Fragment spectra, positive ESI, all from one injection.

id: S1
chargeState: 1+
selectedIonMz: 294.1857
1) <56.9654, 293>
2) <58.0658, 10000> (C3H8N+)
3) <59.0691, 287>
4) <84.0812, 1417> (C5H10N+)
5) <91.0546, 368>
6) <105.0701, 222>
7) <205.1005, 256>
8) <215.0849, 392>
9) <216.0928, 647>
10) <231.1165, 367>
11) <236.0702, 206>
12) <276.1740, 2191> (C20H22N+ (H2O lost))
13) <277.1774, 473>
14) <294.1843, 1460> (C20H24NO+ (precursor))
Call: [M+H]+ of C20H23NO; best candidate, uncertain: E-10-Hydroxyamitriptyline, CN(C)CCC=C1c2ccccc2CC(O)c2ccccc21. Class: Dibenzocycloheptenes. Confidence 0.67. Observed at 0.7 min.
Candidates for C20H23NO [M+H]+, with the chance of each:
E-10-Hydroxyamitriptyline, CN(C)CCC=C1c2ccccc2CC(O)c2ccccc21: 67%
CN(C)CCCC1(O)c2ccccc2C=Cc2ccccc21: 7%
not listed: 26%

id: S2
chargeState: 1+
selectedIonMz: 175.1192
1) <55.0548, 905> (C4H7+)
2) <56.9654, 3354>
3) <60.0563, 4038>
4) <70.0656, 10000> (C4H8N+)
5) <72.0813, 3132> (C4H10N+)
6) <81.0704, 879>
7) <91.0544, 837>
8) <116.0706, 3245> (C5H10NO2+ (CH5N3 lost))
9) <129.0910, 1152>
10) <130.0972, 1479> (C5H12N3O+ (CH3NO lost))
11) <133.1008, 863>
12) <148.1115, 1168>
13) <158.0922, 1003> (C6H12N3O2+ (NH3 lost))
14) <175.1192, 4355> (C6H15N4O2+ (precursor))
Call: [M+H]+ of C6H14N4O2; best candidate, uncertain: Arginine, NC(N)=NCCCC(N)C(=O)O. Class: Carboxylic acids and derivatives. Confidence 0.58. Observed at 0.5 min.
Candidates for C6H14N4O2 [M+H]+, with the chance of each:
Arginine, NC(N)=NCCCC(N)C(=O)O: 58%
not listed: 42%

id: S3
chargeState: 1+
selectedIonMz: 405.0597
1) <58.9957, 3362>
2) <108.0446, 3145> (C6H6NO+)
3) <131.9742, 2773>
4) <173.9846, 10000> (C5H7Cl2NNa+)
5) <197.9841, 3354> (C7H7Cl2NNa+)
6) <213.9619, 3123>
7) <215.9953, 9473> (C7H9Cl2NNaO+)
8) <234.0057, 3567> (C7H11Cl2NNaO2+)
9) <276.0157, 9351> (C9H13Cl2NNaO3+)
10) <340.9771, 2876>
11) <346.0208, 3218>
12) <358.9872, 4468>
13) <360.9710, 5015>
14) <365.9764, 5708>
Call: Best ion formula, uncertain: C14H20Cl2N2NaO6+. Confidence 0.66. Observed at 0.7 min.
Candidates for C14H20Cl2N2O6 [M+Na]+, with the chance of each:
Bactobolin, CC(N)C(=O)NC1C2C(=C(O)CC(O)C2O)C(=O)OC1(C)C(Cl)Cl: 47%
not listed: 53%

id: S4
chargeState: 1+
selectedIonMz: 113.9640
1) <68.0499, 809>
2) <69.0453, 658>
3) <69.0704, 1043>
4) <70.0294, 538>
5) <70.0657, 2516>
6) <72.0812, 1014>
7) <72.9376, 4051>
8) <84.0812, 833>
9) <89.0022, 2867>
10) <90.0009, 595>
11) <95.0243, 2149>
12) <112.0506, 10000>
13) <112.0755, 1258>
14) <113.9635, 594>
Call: No confident formula. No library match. Observed at 0.8 min.

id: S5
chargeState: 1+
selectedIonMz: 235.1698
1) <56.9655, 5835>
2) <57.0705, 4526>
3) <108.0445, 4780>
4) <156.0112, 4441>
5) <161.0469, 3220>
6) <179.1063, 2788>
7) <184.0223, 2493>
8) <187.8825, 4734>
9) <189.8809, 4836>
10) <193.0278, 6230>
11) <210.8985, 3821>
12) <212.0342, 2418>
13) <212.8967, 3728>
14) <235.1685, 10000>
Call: Precursor loses C4H8 to 179.1063. Low-mass fragments fit 57.0705 C4H9+. No confident formula. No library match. Observed at 0.6 min.

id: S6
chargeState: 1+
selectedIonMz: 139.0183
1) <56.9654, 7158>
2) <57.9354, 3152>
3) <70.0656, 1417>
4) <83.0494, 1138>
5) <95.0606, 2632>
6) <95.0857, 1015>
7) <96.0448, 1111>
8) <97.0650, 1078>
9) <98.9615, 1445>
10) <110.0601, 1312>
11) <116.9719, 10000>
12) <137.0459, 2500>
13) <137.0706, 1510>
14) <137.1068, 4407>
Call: Reads as inorganic or metal-containing ion. A better scan would help confirm this. Confidence 0.78. Observed at 0.7 min.

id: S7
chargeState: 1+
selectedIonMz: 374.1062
1) <70.0656, 756> (C4H8N+)
2) <72.0814, 746> (C4H10N+)
3) <81.0702, 383> (C6H9+)
4) <84.0811, 381> (C5H10N+)
5) <86.0968, 440> (C5H12N+)
6) <176.0314, 417> (C7H7NNaO3+)
7) <252.0835, 786> (C10H15NNaO5+)
8) <253.0666, 395>
9) <296.0729, 3320>
10) <314.0833, 2089>
11) <333.0615, 840>
12) <356.0945, 6699> (C13H19NNaO9+ (H2O lost))
13) <357.0987, 857>
14) <374.1049, 10000> (C13H21NNaO10+ (precursor))
Call: Ion C13H21NNaO10+, likely [M+Na]+ of C13H21NO10; structure open. Confidence 0.93. Observed at 0.6 min.
Candidates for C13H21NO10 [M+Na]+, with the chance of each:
N-Acetyl-9-O-acetylneuraminic acid, CC(=O)NC1C(O)CC(O)(C(=O)O)OC1C(O)C(O)COC(C)=O: 21%
CC(=O)NC1C(OC(C)=O)CC(O)(C(=O)O)OC1C(O)C(O)CO: 18%
7-O-Acetyl-N-acetylneuraminic acid, CC(=O)NC1C(O)CC(O)(C(=O)O)OC1C(OC(C)=O)C(O)CO: 11%
CC(=O)N(C(C)=O)C1C(O)CC(O)(C(=O)O)OC1C(O)C(O)CO: 4%
not listed: 46%

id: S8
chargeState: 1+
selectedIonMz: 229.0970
1) <67.0548, 1108> (C5H7+)
2) <70.0657, 1227> (C4H8N+)
3) <72.0813, 1008>
4) <92.0498, 1322> (C6H6N+)
5) <108.0446, 2671> (C6H6NO+)
6) <112.0507, 1045>
7) <156.0111, 3467>
8) <173.0584, 1106>
9) <183.0551, 1844> (C11H7N2O+ (C2H6O lost))
10) <186.0547, 1096> (C11H8NO2+ (C2H5N lost))
11) <198.0169, 1230>
12) <200.0704, 1377> (C12H10NO2+ (CH3N lost))
13) <211.0864, 6733> (C13H11N2O+ (H2O lost))
14) <229.0967, 10000> (C13H13N2O2+ (precursor))
Call: Best ion formula, uncertain: C13H13N2O2+. Confidence 0.78. Observed at 0.5 min.

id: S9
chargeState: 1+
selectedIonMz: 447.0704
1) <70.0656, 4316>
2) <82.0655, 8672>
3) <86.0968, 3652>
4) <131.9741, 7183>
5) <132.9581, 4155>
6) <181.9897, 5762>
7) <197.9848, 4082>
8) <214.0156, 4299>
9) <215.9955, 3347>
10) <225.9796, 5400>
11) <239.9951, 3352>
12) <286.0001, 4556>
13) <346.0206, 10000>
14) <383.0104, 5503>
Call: Low-mass fragments fit 86.0968 C5H12N+, 82.0655 C5H8N+, 70.0656 C4H8N+. No confident formula. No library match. Observed at 0.6 min.

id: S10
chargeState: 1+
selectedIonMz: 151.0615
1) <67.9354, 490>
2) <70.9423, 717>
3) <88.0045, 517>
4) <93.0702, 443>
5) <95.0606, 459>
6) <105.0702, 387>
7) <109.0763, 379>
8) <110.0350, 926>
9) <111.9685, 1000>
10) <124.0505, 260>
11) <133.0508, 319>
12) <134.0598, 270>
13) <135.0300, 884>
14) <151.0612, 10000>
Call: Composition C6H7N4O+; not identified further. Observed at 0.8 min.

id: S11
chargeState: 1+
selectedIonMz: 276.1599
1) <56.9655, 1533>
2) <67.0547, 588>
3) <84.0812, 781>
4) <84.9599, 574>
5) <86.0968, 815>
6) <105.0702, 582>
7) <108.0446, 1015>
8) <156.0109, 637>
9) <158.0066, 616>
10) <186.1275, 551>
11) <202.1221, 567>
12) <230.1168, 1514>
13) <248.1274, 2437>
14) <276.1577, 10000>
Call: Low-mass fragments fit 108.0446 C6H6NO+, 105.0702 C8H9+, 86.0968 C5H12N+, 84.0812 C5H10N+, 67.0547 C5H7+. No confident formula. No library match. Observed at 0.5 min.

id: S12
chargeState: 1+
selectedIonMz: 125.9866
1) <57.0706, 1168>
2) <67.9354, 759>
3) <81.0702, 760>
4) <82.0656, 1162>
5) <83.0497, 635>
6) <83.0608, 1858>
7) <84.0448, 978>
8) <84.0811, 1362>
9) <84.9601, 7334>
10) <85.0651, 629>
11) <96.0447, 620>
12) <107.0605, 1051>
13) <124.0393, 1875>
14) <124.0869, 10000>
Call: No confident formula. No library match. Observed at 0.6 min.

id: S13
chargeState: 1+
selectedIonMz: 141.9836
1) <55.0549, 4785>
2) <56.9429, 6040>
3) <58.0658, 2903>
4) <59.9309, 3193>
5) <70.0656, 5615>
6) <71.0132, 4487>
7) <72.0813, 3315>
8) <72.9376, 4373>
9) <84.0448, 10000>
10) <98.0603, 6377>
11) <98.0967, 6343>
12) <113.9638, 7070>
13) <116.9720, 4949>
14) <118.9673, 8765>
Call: Reads as inorganic or metal-containing ion. A better scan would help confirm this. Confidence 0.78. Observed at 0.5 min.

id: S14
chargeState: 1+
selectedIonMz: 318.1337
1) <56.9655, 1190>
2) <69.0340, 818> (C4H5O+)
3) <108.0445, 1642> (C6H6NO+)
4) <156.0111, 1398>
5) <163.0988, 2720> (C10H13NO+•)
6) <188.1066, 941> (C12H14NO+)
7) <200.1065, 2156> (C13H14NO+)
8) <228.1013, 1508> (C14H14NO2+ (C3H6O3 lost))
9) <244.0961, 1175> (C14H14NO3+ (C3H6O2 lost))
10) <272.0910, 10000> (C15H14NO4+ (C2H6O lost))
11) <273.0939, 1896>
12) <290.1014, 6309>
13) <291.1055, 882>
14) <318.1330, 8281> (C17H20NO5+ (precursor))
Call: Ion C17H20NO5+, likely [M+H]+ of C17H19NO5; structure open. Confidence 0.85. Observed at 0.6 min.

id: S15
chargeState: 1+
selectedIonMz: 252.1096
1) <56.9655, 1527>
2) <67.0548, 581> (C5H7+)
3) <70.0657, 612> (C4H8N+)
4) <70.9584, 847>
5) <72.9376, 961>
6) <81.0703, 677> (C6H9+)
7) <95.0859, 607> (C7H11+)
8) <104.1072, 571>
9) <113.9638, 1086>
10) <136.0617, 10000> (C5H6N5+)
11) <205.0745, 635>
12) <212.0365, 1545>
13) <230.0468, 955>
14) <250.1770, 682>
Call: Best ion formula, uncertain: C10H14N5O3+. Confidence 0.86. Observed at 0.6 min.
Candidates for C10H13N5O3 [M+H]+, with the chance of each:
cordycepin, Nc1ncnc2c1ncn2C1OC(CO)CC1O: 8%
Oxetanocin A, Nc1ncnc2c1ncn2C1OC(CO)C1CO: 4%
Deoxyadenosine, Nc1ncnc2c1ncn2C1CC(O)C(CO)O1: 3%
not listed: 85%

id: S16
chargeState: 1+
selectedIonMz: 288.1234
1) <65.0392, 1081> (C5H5+)
2) <68.0500, 1339> (C4H6N+)
3) <92.0498, 3945> (C6H6N+)
4) <108.0445, 7310> (C6H6NO+)
5) <110.0602, 826> (C6H8NO+)
6) <124.0869, 867>
7) <132.0136, 968>
8) <156.0111, 10000>
9) <157.0147, 849>
10) <158.0064, 1592>
11) <158.0960, 1036> (C11H12N+)
12) <242.0806, 7686> (C14H12NO3+ (C2H6O lost))
13) <243.0840, 1113>
14) <260.0911, 1674> (C14H14NO4+ (C2H4 lost))
Call: Ion C16H18NO4+, likely [M+H]+ of C16H17NO4; structure open. Confidence 0.92. Observed at 0.6 min.

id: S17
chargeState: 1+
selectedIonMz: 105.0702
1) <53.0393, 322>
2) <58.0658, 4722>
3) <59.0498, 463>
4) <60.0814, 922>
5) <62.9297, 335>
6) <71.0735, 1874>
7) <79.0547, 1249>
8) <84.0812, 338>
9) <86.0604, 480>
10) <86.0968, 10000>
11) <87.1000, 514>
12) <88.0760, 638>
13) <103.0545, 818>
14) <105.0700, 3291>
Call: Low-mass fragments fit 103.0545 C8H7+, 79.0547 C6H7+. No confident formula. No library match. Observed at 0.8 min.

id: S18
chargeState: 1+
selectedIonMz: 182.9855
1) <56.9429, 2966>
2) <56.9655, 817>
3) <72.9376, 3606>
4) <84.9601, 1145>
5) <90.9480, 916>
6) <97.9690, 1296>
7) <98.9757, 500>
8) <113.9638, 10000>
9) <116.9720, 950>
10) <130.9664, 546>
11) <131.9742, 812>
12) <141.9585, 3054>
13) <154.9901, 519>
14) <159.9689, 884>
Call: Reads as inorganic or metal-containing ion. Confidence 0.80. Observed at 0.5 min.

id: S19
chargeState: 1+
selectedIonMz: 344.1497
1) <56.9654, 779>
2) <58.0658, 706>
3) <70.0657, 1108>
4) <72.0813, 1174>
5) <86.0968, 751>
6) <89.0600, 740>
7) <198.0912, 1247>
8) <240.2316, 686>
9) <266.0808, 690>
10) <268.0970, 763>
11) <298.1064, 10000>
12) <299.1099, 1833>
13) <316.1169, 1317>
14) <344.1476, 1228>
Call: Best ion formula, uncertain: C19H22NO5+. This spectrum alone may not be enough to confirm it. Observed at 0.6 min.

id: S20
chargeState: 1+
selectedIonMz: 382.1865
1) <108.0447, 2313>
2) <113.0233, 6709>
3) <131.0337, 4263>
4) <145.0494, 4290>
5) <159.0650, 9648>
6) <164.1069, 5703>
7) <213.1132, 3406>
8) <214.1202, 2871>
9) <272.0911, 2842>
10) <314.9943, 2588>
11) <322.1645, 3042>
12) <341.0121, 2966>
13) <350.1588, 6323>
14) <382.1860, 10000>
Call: Tentative formulas, best first: C19H28NO7+ (score 0.54, explains 74%). If C19H28NO7+: assigned ions: 350.1588 C18H24NO6+, 322.1645 C17H24NO5+, 213.1132 C11H17O4+, 164.1069 C10H14NO+, 159.0650 C7H11O4+, 145.0494 C6H9O4+, 131.0337 C5H7O4+, 113.0233 C5H5O3+. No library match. Observed at 0.6 min.

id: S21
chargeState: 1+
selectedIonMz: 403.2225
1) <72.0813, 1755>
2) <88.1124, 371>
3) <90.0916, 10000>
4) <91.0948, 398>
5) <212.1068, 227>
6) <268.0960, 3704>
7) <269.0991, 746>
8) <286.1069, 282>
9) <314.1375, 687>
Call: Low-mass fragments fit 90.0916 C4H12NO+, 72.0813 C4H10N+. No confident formula. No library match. Observed at 0.8 min.

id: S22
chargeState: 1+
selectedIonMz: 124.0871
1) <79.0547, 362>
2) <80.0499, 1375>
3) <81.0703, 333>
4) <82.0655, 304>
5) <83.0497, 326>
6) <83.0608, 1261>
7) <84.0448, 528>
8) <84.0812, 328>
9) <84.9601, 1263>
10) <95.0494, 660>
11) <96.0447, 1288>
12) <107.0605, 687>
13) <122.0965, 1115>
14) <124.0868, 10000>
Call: Composition C6H10N3+; not identified further. Observed at 0.8 min.

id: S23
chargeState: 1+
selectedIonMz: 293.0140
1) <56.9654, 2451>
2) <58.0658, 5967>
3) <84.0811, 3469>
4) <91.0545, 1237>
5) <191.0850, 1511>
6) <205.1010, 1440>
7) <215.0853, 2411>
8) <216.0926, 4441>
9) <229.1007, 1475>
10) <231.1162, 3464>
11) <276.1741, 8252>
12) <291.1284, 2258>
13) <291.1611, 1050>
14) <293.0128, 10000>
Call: Composition C9H10N4NaO2S2+; not identified further. Another ion of the same compound would help confirm this. Much of the strong signal is not assigned to this ion. Observed at 0.6 min.

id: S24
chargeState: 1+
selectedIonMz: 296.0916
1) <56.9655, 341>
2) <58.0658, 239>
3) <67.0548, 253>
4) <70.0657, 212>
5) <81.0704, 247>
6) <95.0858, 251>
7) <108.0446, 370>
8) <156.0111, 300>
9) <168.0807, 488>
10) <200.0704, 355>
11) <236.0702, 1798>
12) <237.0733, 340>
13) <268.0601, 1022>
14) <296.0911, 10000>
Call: Precursor loses C2H4 to 268.0601, C2H4O2 to 236.0702. Tentative formulas, best first: C17H14NO4+ (score 0.84, explains 77%). If right, neutral C17H13NO4, [M+H]+. If C17H14NO4+: fragments: 268.0601 C15H10NO4+, 236.0702 C15H10NO2+, 200.0704 C12H10NO2+, 168.0807 C12H10N+, 108.0446 C6H6NO+, 67.0548 C5H7+. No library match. Observed at 0.5 min.

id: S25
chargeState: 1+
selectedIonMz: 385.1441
1) <60.0814, 1180> (C3H10N+)
2) <122.0712, 525> (C6H8N3+)
3) <124.0870, 901> (C6H10N3+)
4) <186.1025, 789> (C11H12N3+)
5) <198.1024, 10000>
6) <199.1062, 1415>
7) <200.1180, 4265> (C12H14N3+)
8) <201.1217, 507>
9) <204.0435, 2340>
10) <214.0973, 5527> (C12H12N3O+)
11) <215.1006, 738>
12) <240.0992, 728>
13) <262.0639, 634>
14) <385.1432, 7036> (C18H21N6O2S+ (precursor))
Call: Ion C18H21N6O2S+, likely [M+H]+ of C18H20N6O2S; structure open. Class: Benzene and substituted derivatives. Confidence 0.94. Observed at 0.5 min.
Candidates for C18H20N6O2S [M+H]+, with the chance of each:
Cc1cc(C)nc(Nc2ccc(S(=O)(=O)Nc3nc(C)cc(C)n3)cc2)n1 (in silico): 23%
not listed: 77%

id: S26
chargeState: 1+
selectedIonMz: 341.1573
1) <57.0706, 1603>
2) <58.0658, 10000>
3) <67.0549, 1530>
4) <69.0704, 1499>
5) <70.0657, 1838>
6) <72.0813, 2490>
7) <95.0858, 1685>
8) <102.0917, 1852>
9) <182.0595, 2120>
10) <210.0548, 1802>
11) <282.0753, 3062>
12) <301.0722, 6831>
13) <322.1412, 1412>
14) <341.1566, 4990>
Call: Low-mass fragments fit 102.0917 C5H12NO+, 95.0858 C7H11+, 72.0813 C4H10N+, 70.0657 C4H8N+, 69.0704 C5H9+, 67.0549 C5H7+, 58.0658 C3H8N+, 57.0706 C4H9+. No confident formula. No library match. Observed at 0.7 min.

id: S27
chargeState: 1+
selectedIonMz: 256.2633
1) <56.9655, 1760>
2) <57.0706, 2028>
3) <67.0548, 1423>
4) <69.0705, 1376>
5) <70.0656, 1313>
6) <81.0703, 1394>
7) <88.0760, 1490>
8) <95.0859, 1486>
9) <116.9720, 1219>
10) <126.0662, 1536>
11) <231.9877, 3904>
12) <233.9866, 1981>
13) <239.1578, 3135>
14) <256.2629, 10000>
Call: Composition C16H34NO+; not identified further. A better scan would help confirm this. Observed at 0.5 min.

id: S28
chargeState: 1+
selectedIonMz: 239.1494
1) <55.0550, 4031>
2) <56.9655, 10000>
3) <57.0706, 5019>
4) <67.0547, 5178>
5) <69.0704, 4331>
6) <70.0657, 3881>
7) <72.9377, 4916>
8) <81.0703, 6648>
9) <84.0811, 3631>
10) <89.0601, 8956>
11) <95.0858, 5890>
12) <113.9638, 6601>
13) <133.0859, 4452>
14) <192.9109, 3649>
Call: Low-mass fragments fit 89.0601 C4H9O2+, 84.0811 C5H10N+, 70.0657 C4H8N+, 57.0706 C4H9+. No confident formula. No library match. Observed at 0.7 min.

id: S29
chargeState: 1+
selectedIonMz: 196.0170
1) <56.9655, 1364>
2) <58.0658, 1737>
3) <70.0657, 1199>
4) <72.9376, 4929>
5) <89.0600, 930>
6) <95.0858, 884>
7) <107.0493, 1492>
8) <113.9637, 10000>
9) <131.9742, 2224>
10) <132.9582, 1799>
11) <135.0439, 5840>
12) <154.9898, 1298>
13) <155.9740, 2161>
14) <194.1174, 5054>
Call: Probably not a sample metabolite as such: iron adduct ion, FeC6H10N3O+. Confidence 0.94. Observed at 0.7 min.

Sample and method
Instrument: Q Exactive Plus
Preparation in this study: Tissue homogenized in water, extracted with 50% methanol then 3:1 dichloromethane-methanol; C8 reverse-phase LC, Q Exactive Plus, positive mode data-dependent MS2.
Run type: standard
Method: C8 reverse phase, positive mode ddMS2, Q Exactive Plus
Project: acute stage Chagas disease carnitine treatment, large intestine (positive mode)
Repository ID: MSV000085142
